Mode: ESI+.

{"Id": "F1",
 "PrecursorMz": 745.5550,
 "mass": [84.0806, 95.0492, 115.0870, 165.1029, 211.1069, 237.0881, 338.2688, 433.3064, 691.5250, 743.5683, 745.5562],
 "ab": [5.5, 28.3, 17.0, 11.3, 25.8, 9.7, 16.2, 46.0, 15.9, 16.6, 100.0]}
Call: Mass differences fit 3 H2O to 691.5250. Small ions: 115.0870 C5H11N2O+, 84.0806 C5H10N+. RT 17.0 min.

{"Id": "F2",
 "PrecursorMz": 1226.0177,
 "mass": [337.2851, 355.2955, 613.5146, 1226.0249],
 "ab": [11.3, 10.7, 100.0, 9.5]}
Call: Tentative composition C70H137N4O12+. Another ion of the same compound would help confirm this. Some main peaks are unassigned, so the spectrum may be mixed. RT 17.3 min.

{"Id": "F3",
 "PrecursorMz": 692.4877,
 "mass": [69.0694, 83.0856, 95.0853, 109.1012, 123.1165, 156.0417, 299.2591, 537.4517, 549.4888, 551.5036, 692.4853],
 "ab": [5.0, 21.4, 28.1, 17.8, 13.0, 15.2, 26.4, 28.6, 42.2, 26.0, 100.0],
 "assignment": ["C5H9+", "C6H11+", "C7H11+", "C8H13+", "C9H15+", "C3H11NO4P+", "C18H35O3+", "C33H61O5+", "C35H65O4+", "C35H67O4+", "precursor"]}
Call: Tentative composition C36H71NO9P+. Another ion of the same compound would help confirm this. RT 19.1 min.

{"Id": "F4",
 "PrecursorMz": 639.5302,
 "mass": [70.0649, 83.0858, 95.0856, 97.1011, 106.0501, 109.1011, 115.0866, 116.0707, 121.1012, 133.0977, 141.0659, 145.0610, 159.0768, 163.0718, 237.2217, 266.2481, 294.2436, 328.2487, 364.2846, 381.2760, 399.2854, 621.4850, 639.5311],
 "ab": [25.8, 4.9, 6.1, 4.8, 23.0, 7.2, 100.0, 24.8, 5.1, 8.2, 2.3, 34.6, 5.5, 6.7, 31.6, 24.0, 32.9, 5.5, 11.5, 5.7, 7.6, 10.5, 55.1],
 "assignment": ["C4H8N+", "C6H11+", "C7H11+", "C7H13+", "C3H8NO3+", "C8H13+", "C5H11N2O+", "C5H10NO2+", "C9H13+", "C5H13N2O2+", "", "C5H9N2O3+", "C6H11N2O3+", "C5H11N2O4+", "C16H29O+", "C17H32NO+", "C18H32NO2+", "C18H34NO4+", "C22H38NO3+", "C21H37N2O4+", "C21H39N2O5+", "", "precursor"]}
Call: Tentative composition C37H71N2O6+. This spectrum alone may not be enough to confirm it. RT 20.4 min.

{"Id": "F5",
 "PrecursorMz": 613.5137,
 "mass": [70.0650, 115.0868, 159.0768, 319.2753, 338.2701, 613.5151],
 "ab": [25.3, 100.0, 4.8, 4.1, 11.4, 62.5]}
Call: Tentative formulas, best first: C35H69N2O6+ (100% of fragment height). Small ions: 115.0868 C5H11N2O+, 70.0650 C4H8N+. RT 21.9 min.

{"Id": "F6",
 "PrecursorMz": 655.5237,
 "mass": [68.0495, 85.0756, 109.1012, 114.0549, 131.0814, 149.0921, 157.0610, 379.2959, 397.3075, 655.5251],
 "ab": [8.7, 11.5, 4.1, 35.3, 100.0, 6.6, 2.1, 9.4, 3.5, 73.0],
 "assignment": ["C4H6N+", "C4H9N2+", "C8H13+", "C5H8NO2+", "C5H11N2O2+", "C5H13N2O3+", "", "C22H39N2O3+", "", "precursor"]}
Call: Ion C37H71N2O7+, likely [M+H]+ of C37H70N2O7; structure open. Likely class: Carboxylic acids and derivatives. RT 24.0 min.

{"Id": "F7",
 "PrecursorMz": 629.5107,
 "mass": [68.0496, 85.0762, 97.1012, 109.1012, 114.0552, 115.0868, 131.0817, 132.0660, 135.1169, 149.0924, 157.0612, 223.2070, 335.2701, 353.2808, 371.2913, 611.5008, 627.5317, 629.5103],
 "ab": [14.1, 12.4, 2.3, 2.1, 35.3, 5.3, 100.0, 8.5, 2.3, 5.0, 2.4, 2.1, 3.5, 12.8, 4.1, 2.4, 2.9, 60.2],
 "assignment": ["C4H6N+", "C4H9N2+", "", "", "C5H8NO2+", "C5H11N2O+", "C5H11N2O2+", "C5H10NO3+", "", "C5H13N2O3+", "", "", "", "C20H37N2O3+", "C20H39N2O4+", "", "", "precursor"]}
Call: Tentative composition C35H69N2O7+. RT 24.1 min.

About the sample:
Species: Tenacibaculum
Instrument: impact II
Strain: Cn-5-1
Medium: agar
Extract: Lyophilized
Data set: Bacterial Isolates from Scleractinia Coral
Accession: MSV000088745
